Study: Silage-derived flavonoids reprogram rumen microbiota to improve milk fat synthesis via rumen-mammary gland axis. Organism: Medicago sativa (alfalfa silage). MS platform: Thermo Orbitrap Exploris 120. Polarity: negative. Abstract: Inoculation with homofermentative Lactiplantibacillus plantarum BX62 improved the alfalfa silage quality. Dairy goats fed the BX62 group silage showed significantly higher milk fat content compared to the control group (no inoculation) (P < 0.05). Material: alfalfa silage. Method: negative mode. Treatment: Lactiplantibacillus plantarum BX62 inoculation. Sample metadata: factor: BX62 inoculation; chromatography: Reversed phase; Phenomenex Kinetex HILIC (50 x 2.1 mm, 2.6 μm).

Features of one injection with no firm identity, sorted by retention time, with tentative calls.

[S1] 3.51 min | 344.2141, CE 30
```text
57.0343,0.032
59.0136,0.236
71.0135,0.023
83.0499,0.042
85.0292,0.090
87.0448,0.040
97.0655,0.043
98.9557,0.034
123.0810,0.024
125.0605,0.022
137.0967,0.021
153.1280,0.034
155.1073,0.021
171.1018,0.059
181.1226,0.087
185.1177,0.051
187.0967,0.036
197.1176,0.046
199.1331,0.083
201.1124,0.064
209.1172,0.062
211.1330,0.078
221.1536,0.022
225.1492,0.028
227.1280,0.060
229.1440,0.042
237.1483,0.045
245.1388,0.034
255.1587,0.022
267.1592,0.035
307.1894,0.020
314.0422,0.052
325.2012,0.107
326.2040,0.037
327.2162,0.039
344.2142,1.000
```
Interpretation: Likely formula C18H32O6 ([M-H]-, ion C18H31O6-). The selected precursor is its M+1 isotope peak.

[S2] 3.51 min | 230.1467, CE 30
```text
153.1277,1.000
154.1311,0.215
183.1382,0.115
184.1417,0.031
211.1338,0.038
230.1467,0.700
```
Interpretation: Composition C12H21O4-; not identified further. The selected precursor is its M+1 isotope peak.

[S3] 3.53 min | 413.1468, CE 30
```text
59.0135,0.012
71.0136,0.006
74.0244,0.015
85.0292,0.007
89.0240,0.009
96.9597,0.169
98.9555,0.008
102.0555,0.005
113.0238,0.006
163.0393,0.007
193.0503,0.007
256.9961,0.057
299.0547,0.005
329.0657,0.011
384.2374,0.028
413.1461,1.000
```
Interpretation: Best ion formula, uncertain: C16H29O10S-.
Annotated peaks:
- 413.1461 = C16H29O10S- (precursor)
- 256.9961 = C6H9O9S-
- 193.0503 = C10H9O4-
- 163.0393 = C9H7O3-
- 96.9597 = HO4S-
- 89.0240 = C3H5O3-
- 85.0292 = C4H5O2-
- 59.0135 = C2H3O2-

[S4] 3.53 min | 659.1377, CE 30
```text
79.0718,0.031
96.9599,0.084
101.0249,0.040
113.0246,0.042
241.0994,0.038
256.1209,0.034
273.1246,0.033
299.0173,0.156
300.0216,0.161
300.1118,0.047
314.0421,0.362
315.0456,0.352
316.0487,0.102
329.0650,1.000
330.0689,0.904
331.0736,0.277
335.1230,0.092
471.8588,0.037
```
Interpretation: Composition C34H27O14-; not identified further.

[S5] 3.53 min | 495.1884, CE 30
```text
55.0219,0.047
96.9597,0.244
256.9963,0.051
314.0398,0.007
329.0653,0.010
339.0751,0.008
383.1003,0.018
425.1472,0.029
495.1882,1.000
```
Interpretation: Best ion formula, uncertain: C21H35O11S-.
Annotated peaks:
- 495.1882 = C21H35O11S- (precursor)
- 425.1472 = C17H29O10S- (loss of C4H6O)
- 383.1003 = C14H23O10S-
- 256.9963 = C6H9O9S-
- 96.9597 = HO4S-

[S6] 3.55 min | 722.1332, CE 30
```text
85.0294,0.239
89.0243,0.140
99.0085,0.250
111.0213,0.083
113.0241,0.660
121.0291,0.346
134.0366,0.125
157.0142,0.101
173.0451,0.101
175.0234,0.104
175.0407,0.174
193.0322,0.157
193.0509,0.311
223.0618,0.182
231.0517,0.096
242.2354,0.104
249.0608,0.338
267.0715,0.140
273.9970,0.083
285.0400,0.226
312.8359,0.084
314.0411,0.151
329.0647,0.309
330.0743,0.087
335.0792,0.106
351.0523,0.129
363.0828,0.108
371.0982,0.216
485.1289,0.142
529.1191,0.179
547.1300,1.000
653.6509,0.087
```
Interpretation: By mass alone: 173.0451 C7H9O5-, 113.0241 C5H5O3-, 99.0085 C4H3O3-, 89.0243 C3H5O3-, 85.0294 C4H5O2-.

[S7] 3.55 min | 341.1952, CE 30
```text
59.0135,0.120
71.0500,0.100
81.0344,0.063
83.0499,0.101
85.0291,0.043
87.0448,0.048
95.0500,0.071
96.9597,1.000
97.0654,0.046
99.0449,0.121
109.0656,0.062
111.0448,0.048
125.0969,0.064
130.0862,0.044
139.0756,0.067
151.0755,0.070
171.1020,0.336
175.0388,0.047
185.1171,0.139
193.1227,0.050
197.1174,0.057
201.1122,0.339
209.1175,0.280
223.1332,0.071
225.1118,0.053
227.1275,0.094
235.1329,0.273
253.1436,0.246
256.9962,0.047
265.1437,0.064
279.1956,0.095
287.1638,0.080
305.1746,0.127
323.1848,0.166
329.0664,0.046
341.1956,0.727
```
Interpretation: Likely formula C18H30O6 ([M-H]-, ion C18H29O6-). The spectrum may be mixed.
Annotated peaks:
- 341.1956 = C18H29O6- (precursor)
- 323.1848 = C18H27O5- (loss of H2O)
- 305.1746 = C18H25O4- (loss of 2 H2O)
- 287.1638 = C18H23O3- (loss of 3 H2O)
- 279.1956 = C17H27O3- (loss of CH2O3)
- 265.1437 = C15H21O4- (loss of C3H8O2)
- 253.1436 = C14H21O4- (loss of C4H8O2)
- 235.1329 = C14H19O3-
- 227.1275 = C12H19O4-
- 225.1118 = C12H17O4-
- 223.1332 = C13H19O3-
- 209.1175 = C12H17O3-
- 201.1122 = C10H17O4-
- 197.1174 = C11H17O3-
- 193.1227 = C12H17O2-
- 185.1171 = C10H17O3-
- 175.0388 = C10H7O3-
- 171.1020 = C9H15O3-
- 151.0755 = C9H11O2-
- 139.0756 = C8H11O2-
- 125.0969 = C8H13O-
- 111.0448 = C6H7O2-
- 109.0656 = C7H9O-
- 99.0449 = C5H7O2-
- 97.0654 = C6H9O-
- 95.0500 = C6H7O-
- 87.0448 = C4H7O2-
- 85.0291 = C4H5O2-
- 83.0499 = C5H7O-
- 81.0344 = C5H5O-
- 71.0500 = C4H7O-
- 59.0135 = C2H3O2-

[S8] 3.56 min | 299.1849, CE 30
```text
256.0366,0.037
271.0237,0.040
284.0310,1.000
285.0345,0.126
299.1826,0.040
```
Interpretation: Composition C16H27O5-; not identified further. A better scan would help confirm this. Much of the strong signal is not assigned to this ion. The spectrum may be mixed.
